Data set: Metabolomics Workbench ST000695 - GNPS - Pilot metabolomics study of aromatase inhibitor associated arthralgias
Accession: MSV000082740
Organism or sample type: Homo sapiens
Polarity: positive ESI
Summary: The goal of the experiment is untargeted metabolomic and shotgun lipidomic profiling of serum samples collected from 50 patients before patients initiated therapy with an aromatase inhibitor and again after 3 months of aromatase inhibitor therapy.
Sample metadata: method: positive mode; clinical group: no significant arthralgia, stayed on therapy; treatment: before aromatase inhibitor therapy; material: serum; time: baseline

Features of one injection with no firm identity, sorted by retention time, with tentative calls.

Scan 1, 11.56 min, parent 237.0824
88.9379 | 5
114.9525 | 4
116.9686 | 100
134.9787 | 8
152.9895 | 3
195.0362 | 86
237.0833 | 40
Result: Probably not a sample metabolite as such: calcium adduct ion, CaC8H21O3S+.

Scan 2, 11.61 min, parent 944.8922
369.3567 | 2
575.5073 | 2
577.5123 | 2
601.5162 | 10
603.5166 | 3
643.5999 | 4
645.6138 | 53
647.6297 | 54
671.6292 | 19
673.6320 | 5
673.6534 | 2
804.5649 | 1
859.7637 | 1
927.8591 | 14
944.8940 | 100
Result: Best ion formula, uncertain: C61H118NO5+.
Peak formulas, by exact mass: 944.8940 C61H118NO5+ (precursor); 671.6292 C45H83O3+; 647.6297 C43H83O3+; 645.6138 C43H81O3+; 643.5999 C43H79O3+

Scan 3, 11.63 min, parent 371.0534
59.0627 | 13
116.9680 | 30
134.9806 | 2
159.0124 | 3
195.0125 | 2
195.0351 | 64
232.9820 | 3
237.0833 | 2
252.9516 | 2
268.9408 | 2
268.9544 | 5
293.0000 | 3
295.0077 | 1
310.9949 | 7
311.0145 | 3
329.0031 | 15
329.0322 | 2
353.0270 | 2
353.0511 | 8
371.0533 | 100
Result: Reads as metal adduct ion.

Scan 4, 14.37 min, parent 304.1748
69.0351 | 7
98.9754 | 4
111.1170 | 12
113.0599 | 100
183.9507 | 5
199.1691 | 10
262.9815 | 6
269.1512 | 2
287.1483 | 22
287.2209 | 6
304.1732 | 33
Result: Tentatively C=C(C)C(=O)OCCOCCOCCOC(=O)C(=C)C (C14H22O6, [M+NH4]+).
Peak formulas, by exact mass: 304.1732 C14H26NO6+ (precursor); 287.1483 C14H23O6+; 199.1691 C12H23O2+; 113.0599 C6H9O2+; 111.1170 C8H15+
Ranked candidates for C14H22O6 [M+NH4]+: C=C(C)C(=O)OCCOCCOCCOC(=O)C(=C)C: 67%; not listed: 33%

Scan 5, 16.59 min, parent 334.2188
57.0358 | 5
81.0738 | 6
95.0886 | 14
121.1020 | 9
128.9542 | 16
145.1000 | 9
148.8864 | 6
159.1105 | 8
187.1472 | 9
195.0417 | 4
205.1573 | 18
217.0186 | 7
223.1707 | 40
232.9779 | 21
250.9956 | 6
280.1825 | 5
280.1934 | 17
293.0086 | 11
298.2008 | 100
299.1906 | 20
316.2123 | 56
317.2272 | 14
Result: Losses from the precursor: 2 H2O to 298.2008. Small ions: 121.1020 C9H13+. Candidate ion formulas, none certain: C16H32NO6+ (score 0.21, explains 42%).

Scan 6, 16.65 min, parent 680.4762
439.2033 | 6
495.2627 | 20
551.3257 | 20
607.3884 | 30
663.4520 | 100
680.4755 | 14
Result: Likely Tris(2,4-di-tert-butylphenyl)phosphate, CC(C)(C)c1ccc(OP(=O)(Oc2ccc(C(C)(C)C)cc2C(C)(C)C)Oc2ccc(C(C)(C)C)cc2C(C)(C)C)c(C(C)(C)C)c1 or a close isomer (C42H63O4P, [M+NH4]+).
Peak formulas, by exact mass: 680.4755 C42H67NO4P+ (precursor); 663.4520 C42H64O4P+; 607.3884 C38H56O4P+; 551.3257 C34H48O4P+; 495.2627 C30H40O4P+; 439.2033 C26H32O4P+
Ranked candidates for C42H63O4P [M+NH4]+: Tris(2,4-di-tert-butylphenyl)phosphate, CC(C)(C)c1ccc(OP(=O)(Oc2ccc(C(C)(C)C)cc2C(C)(C)C)Oc2ccc(C(C)(C)C)cc2C(C)(C)C)c(C(C)(C)C)c1: 36%; tris(3,5-ditert-butylphenyl) phosphate, CC(C)(C)c1cc(OP(=O)(Oc2cc(C(C)(C)C)cc(C(C)(C)C)c2)Oc2cc(C(C)(C)C)cc(C(C)(C)C)c2)cc(C(C)(C)C)c1: 4%; not listed: 60%

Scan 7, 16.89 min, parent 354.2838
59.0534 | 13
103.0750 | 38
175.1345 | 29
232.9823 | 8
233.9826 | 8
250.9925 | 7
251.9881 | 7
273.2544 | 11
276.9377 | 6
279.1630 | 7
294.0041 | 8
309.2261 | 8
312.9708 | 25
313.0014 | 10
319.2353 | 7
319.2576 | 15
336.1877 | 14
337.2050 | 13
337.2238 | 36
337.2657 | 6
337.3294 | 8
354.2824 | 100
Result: Best ion formula, uncertain: C17H40NO6+. The call may need more than this one scan.

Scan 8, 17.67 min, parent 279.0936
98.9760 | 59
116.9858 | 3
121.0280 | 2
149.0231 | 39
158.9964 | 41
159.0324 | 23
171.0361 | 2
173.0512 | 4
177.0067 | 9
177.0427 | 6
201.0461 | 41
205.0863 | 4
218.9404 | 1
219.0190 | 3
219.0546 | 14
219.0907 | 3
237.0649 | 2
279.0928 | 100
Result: The ion is C18H16OP+. Much of the strong signal is not assigned to this ion.
